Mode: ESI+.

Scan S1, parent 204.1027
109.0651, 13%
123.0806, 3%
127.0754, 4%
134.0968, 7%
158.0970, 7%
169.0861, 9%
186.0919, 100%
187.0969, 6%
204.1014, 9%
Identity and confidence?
C12H14NO2+; most likely C12H13NO2 as [M+H]+. No structure assigned. It comes off at 3.0 min.
Chance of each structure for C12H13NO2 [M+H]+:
3-[(phenylamino)methylidene]pentane-2,4-dione, CC(=O)C(=CNc1ccccc1)C(C)=O 25%
none of these 75%
Annotated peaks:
204.1014 precursor
186.0919 C12H12NO+ (H2O lost)
158.0970 C11H12N+ (CH2O2 lost)
134.0968 C9H12N+ (C3H2O2 lost)
127.0754 C7H11O2+ (C5H3N lost)
109.0651 C7H9O+ (C5H5NO lost)

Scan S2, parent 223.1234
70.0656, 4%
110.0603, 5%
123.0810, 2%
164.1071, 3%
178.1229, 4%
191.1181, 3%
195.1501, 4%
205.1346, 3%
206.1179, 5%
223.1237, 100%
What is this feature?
By mass alone: 70.0656 C4H8N+. It comes off at 3.0 min.

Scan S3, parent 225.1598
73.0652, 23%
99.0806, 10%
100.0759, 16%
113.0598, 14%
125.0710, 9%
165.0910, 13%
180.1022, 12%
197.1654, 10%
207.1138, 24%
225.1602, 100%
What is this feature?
C12H21N2O2+; most likely C12H20N2O2 as [M+H]+. No structure assigned. It comes off at 2.8 min.
Annotated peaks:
225.1602 precursor
197.1654 C11H21N2O+ (CO lost)
180.1022 C10H14NO2+ (C2H7N lost)
165.0910 C10H13O2+ (C2H8N2 lost)
125.0710 C6H9N2O+
113.0598 C6H9O2+
100.0759 C5H10NO+
99.0806 C6H11O+
73.0652 C4H9O+

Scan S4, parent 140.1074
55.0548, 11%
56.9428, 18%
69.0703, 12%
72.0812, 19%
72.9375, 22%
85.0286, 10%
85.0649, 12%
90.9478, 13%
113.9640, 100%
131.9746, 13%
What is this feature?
Best ion formula, uncertain: C8H14NO+. Some main peaks are unassigned, so the spectrum may be mixed. It comes off at 2.7 min.

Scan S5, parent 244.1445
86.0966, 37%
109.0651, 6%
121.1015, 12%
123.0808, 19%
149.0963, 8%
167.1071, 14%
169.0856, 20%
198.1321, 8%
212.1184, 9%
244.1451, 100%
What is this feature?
Mass differences fit CH4O to 212.1184. By mass alone: 167.1071 C10H15O2+, 149.0963 C10H13O+, 123.0808 C8H11O+, 121.1015 C9H13+, 109.0651 C7H9O+, 86.0966 C5H12N+. It comes off at 2.9 min.

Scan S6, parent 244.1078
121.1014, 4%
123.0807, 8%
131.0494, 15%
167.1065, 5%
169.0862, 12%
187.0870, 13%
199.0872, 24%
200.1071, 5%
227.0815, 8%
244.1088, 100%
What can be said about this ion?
Ranked ion formulas (unconfirmed): C13H14N3O2+ (78% of fragment height). If right, neutral C13H13N3O2, [M+H]+. If C13H14N3O2+: fragment formulas: 227.0815 C13H11N2O2+, 199.0872 C12H11N2O+, 187.0870 C11H11N2O+, 131.0494 C9H7O+, 123.0807 C8H11O+. Mass differences fit NH3 to 227.0815, CH3NO to 199.0872. It comes off at 3.1 min.

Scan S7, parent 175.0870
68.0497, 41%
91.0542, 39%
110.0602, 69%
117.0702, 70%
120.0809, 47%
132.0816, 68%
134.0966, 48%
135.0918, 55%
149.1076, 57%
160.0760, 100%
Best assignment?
Best ion formula, uncertain: C10H11N2O+. It comes off at 3.1 min.
Annotated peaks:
132.0816 C9H10N+ (HNCO lost)
120.0809 C8H10N+ (C2HNO lost)
117.0702 C9H9+ (CH2N2O lost)
110.0602 C6H8NO+ (C4H3N lost)
91.0542 C7H7+ (C3H4N2O lost)
68.0497 C4H6N+

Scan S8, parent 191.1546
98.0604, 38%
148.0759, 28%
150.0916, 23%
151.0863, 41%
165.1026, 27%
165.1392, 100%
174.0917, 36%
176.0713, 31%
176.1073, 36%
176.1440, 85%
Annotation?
Best ion formula, uncertain: C12H19N2+. This scan alone may not settle the call. Some main peaks are unassigned, so the spectrum may be mixed. It comes off at 2.9 min.

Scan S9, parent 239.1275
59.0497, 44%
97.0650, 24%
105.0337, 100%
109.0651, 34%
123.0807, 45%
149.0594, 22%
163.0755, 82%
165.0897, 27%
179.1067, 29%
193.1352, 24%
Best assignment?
Mass differences fit C2H4O2 to 179.1067. By mass alone: 123.0807 C8H11O+, 109.0651 C7H9O+, 97.0650 C6H9O+, 59.0497 C3H7O+. It comes off at 3.2 min.

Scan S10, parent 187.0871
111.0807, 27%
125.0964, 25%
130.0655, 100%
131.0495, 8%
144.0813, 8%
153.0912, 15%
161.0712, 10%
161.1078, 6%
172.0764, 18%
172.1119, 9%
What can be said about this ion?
C11H11N2O+; most likely C11H10N2O as [M+H]+. No structure assigned. This scan alone may not settle the call. It comes off at 2.8 min.
Annotated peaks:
161.0712 C9H9N2O+ (C2H2 lost)
144.0813 C10H10N+ (HNCO lost)
131.0495 C9H7O+ (C2H4N2 lost)
130.0655 C9H8N+ (C2H3NO lost)

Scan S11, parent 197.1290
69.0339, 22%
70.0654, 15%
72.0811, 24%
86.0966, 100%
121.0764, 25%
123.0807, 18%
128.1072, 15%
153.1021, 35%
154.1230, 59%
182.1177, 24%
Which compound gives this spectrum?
Best ion formula, uncertain: C10H17N2O2+. It comes off at 2.7 min.
Annotated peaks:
154.1230 C9H16NO+ (HNCO lost)
153.1021 C8H13N2O+ (C2H4O lost)
128.1072 C7H14NO+ (C3H3NO lost)
123.0807 C8H11O+ (C2H6N2O lost)
121.0764 C7H9N2+ (C3H8O2 lost)
86.0966 C5H12N+
72.0811 C4H10N+
70.0654 C4H8N+
69.0339 C4H5O+

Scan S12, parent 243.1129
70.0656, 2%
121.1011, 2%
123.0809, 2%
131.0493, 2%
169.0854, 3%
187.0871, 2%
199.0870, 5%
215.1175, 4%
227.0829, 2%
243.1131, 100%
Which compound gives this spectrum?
Best ion formula, uncertain: C14H15N2O2+. It comes off at 3.1 min.
Annotated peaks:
243.1131 precursor
227.0829 C13H11N2O2+ (CH4 lost)
215.1175 C13H15N2O+ (CO lost)
199.0870 C12H11N2O+ (C2H4O lost)
187.0871 C11H11N2O+ (C3H4O lost)
131.0493 C9H7O+
123.0809 C8H11O+
70.0656 C4H8N+

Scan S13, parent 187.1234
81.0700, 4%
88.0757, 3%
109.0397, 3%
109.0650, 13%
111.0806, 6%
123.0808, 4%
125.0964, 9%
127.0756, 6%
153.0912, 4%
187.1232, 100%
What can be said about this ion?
Best ion formula, uncertain: C12H15N2+. This scan alone may not settle the call. It comes off at 2.9 min.

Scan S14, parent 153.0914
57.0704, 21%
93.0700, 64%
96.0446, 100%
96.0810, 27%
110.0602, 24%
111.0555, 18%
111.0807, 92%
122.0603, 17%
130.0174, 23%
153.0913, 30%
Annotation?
The ion is C9H13O2+. It comes off at 2.8 min.

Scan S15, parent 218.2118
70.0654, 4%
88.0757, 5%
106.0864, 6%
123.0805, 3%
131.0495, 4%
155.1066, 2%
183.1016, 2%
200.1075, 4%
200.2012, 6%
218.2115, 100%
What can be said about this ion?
The ion is C12H28NO2+. It comes off at 3.2 min.

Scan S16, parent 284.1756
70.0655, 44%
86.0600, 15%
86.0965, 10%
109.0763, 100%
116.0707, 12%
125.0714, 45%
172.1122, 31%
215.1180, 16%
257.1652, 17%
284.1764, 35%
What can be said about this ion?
Ranked ion formulas (unconfirmed): C17H22N3O+ (89% of fragment height). If right, neutral C17H21N3O, [M+H]+. If C17H22N3O+: peaks explained: 257.1652 C16H21N2O+, 215.1180 C13H15N2O+, 172.1122 C12H14N+, 125.0714 C6H9N2O+, 109.0763 C6H9N2+, 86.0965 C5H12N+, 86.0600 C4H8NO+, 70.0655 C4H8N+. Mass differences fit HCN to 257.1652. It comes off at 2.8 min.

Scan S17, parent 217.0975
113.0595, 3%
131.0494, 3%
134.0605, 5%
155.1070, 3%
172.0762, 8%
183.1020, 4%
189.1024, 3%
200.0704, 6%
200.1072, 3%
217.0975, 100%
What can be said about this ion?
C12H13N2O2+; most likely C12H12N2O2 as [M+H]+. No structure assigned. It comes off at 2.8 min.
Annotated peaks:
217.0975 precursor
200.0704 C12H10NO2+ (NH3 lost)
189.1024 C11H13N2O+ (CO lost)
172.0762 C11H10NO+ (CH3NO lost)
134.0605 C8H8NO+ (C4H5NO lost)
131.0494 C9H7O+ (C3H6N2O lost)
113.0595 C6H9O2+

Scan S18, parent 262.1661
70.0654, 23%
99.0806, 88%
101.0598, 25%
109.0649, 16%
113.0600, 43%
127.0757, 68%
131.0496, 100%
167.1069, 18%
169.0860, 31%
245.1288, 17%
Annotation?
Best ion formula, uncertain: C12H24NO5+. This scan alone may not settle the call. It comes off at 2.9 min.
Annotated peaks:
169.0860 C9H13O3+ (C3H11NO2 lost)
167.1069 C10H15O2+ (C2H9NO3 lost)
131.0496 C9H7O+
127.0757 C7H11O2+
113.0600 C6H9O2+
109.0649 C7H9O+
101.0598 C5H9O2+
99.0806 C6H11O+

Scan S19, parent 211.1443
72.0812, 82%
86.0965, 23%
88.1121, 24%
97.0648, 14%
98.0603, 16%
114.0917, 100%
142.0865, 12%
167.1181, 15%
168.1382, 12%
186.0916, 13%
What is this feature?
Best ion formula, uncertain: C11H19N2O2+. It comes off at 3.1 min.
Annotated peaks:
168.1382 C10H18NO+ (HNCO lost)
167.1181 C9H15N2O+ (C2H4O lost)
142.0865 C7H12NO2+ (C4H7N lost)
114.0917 C6H12NO+ (C5H7NO lost)
98.0603 C5H8NO+
97.0648 C6H9O+
88.1121 C5H14N+
86.0965 C5H12N+
72.0812 C4H10N+

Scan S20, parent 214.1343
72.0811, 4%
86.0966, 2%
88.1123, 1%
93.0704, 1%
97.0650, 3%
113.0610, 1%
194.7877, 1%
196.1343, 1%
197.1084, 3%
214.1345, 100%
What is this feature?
Best ion formula, uncertain: C13H16N3+. It comes off at 3.0 min.
Annotated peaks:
214.1345 precursor
197.1084 C13H13N2+ (NH3 lost)
93.0704 C7H9+
86.0966 C5H12N+
72.0811 C4H10N+

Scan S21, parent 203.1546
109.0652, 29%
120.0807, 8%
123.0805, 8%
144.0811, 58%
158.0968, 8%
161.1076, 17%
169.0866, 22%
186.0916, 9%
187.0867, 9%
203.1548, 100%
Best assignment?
Best ion formula, uncertain: C13H19N2+. It comes off at 3.0 min.

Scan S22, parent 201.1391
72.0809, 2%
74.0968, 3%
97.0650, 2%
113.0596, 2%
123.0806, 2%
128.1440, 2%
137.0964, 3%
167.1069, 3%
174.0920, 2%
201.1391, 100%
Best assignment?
Best ion formula, uncertain: C13H17N2+. This scan alone may not settle the call. It comes off at 2.8 min.

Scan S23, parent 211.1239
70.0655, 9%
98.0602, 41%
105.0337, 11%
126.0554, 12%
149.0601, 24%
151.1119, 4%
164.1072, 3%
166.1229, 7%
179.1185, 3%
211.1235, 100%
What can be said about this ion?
No annotation. It comes off at 3.1 min.

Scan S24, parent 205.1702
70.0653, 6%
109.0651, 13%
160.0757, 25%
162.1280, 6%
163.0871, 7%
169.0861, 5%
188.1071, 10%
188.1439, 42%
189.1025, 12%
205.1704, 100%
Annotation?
C13H21N2+; most likely C13H20N2 as [M+H]+. No structure assigned. It comes off at 3.2 min.
Annotated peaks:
205.1704 precursor
188.1439 C13H18N+ (NH3 lost)
162.1280 C11H16N+ (C2H5N lost)
70.0653 C4H8N+

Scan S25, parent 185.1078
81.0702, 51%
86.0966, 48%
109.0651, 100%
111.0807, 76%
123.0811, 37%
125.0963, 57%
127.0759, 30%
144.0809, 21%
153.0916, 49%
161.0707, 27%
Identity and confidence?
By mass alone: 144.0809 C10H10N+, 81.0702 C6H9+. It comes off at 2.8 min.

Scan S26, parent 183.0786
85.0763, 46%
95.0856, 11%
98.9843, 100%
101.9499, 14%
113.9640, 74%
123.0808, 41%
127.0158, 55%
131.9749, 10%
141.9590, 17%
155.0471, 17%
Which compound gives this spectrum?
Tentatively Triethyl phosphate, CCOP(=O)(OCC)OCC or a related isomer (C6H15O4P, [M+H]+). It comes off at 3.1 min.

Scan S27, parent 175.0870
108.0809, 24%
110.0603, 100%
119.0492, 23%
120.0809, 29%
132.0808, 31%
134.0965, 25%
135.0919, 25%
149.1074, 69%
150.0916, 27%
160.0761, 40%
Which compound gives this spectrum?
Best ion formula, uncertain: C10H11N2O+. It comes off at 2.7 min.
Annotated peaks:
132.0808 C9H10N+ (HNCO lost)
120.0809 C8H10N+ (C2HNO lost)
119.0492 C8H7O+ (C2H4N2 lost)
110.0603 C6H8NO+ (C4H3N lost)
108.0809 C7H10N+ (C3HNO lost)

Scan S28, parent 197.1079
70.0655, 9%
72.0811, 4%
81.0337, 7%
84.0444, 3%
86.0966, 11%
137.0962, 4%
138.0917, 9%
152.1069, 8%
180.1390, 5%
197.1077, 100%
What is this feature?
Best ion formula, uncertain: C13H13N2+. This ion alone may not settle the call. It comes off at 2.9 min.

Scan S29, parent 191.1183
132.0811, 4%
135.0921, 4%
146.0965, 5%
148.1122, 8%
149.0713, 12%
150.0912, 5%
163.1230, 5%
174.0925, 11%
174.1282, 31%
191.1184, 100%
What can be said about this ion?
Best ion formula, uncertain: C11H15N2O+. It comes off at 2.8 min.
Annotated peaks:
191.1184 precursor
174.0925 C11H12NO+ (NH3 lost)
163.1230 C10H15N2+ (CO lost)
150.0912 C9H12NO+ (C2H3N lost)
149.0713 C8H9N2O+ (C3H6 lost)
148.1122 C10H14N+ (HNCO lost)
146.0965 C10H12N+ (CH3NO lost)
135.0921 C8H11N2+ (C3H4O lost)
132.0811 C9H10N+ (C2H5NO lost)

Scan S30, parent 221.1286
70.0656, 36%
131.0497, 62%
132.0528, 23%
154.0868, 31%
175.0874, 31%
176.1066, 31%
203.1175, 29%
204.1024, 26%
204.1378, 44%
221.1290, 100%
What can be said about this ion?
C12H17N2O2+; most likely C12H16N2O2 as [M+H]+. No structure assigned. It comes off at 2.9 min.
Annotated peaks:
221.1290 precursor
204.1024 C12H14NO2+ (NH3 lost)
203.1175 C12H15N2O+ (H2O lost)
176.1066 C11H14NO+ (CH3NO lost)
175.0874 C10H11N2O+ (C2H6O lost)
154.0868 C8H12NO2+ (C4H5N lost)
131.0497 C9H7O+ (C3H10N2O lost)
70.0656 C4H8N+

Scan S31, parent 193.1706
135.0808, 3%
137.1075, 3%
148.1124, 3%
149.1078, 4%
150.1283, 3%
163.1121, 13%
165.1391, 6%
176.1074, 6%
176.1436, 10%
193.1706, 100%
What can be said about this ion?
Best ion formula, uncertain: C12H21N2+. It comes off at 2.9 min.
Chance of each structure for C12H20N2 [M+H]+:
N'-(2-phenylethyl)butane-1,4-diamine, NCCCCNCCc1ccccc1 10%
none of these 90%
Annotated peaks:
193.1706 precursor
176.1436 C12H18N+ (NH3 lost)
165.1391 C10H17N2+ (C2H4 lost)
150.1283 C10H16N+ (C2H5N lost)
149.1078 C9H13N2+ (C3H8 lost)
148.1124 C10H14N+ (C2H7N lost)
137.1075 C8H13N2+ (C4H8 lost)

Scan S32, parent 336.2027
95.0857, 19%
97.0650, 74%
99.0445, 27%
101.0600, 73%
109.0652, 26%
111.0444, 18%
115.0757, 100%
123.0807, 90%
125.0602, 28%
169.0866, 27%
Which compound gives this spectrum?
C15H30NO7+; most likely C15H26O7 as [M+NH4]+. No structure assigned. It comes off at 3.0 min.
Annotated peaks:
169.0866 C9H13O3+
125.0602 C7H9O2+
123.0807 C8H11O+
115.0757 C6H11O2+
111.0444 C6H7O2+
109.0652 C7H9O+
101.0600 C5H9O2+
99.0445 C5H7O2+
97.0650 C6H9O+
95.0857 C7H11+

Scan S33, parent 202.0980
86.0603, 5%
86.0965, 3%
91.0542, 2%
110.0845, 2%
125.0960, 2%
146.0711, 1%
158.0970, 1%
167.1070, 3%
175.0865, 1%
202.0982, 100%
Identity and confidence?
Mass differences fit HCN to 175.0865. By mass alone: 167.1070 C10H15O2+, 158.0970 C11H12N+, 125.0960 C8H13O+, 91.0542 C7H7+, 86.0965 C5H12N+, 86.0603 C4H8NO+. It comes off at 2.9 min.

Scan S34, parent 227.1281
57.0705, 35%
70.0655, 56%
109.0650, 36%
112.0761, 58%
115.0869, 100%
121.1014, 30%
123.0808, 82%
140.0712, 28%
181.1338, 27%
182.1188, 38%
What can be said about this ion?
By mass alone: 123.0808 C8H11O+, 121.1014 C9H13+, 109.0650 C7H9O+, 70.0655 C4H8N+, 57.0705 C4H9+. It comes off at 3.0 min.

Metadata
Organism or sample type: Homo sapiens
MS platform: Q Exactive
Treatment: hydrogen peroxide bleaching
Material: tooth crown (enamel and dentin)
Method: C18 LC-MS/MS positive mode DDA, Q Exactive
Dataset: phase 3 300 human teeth samples
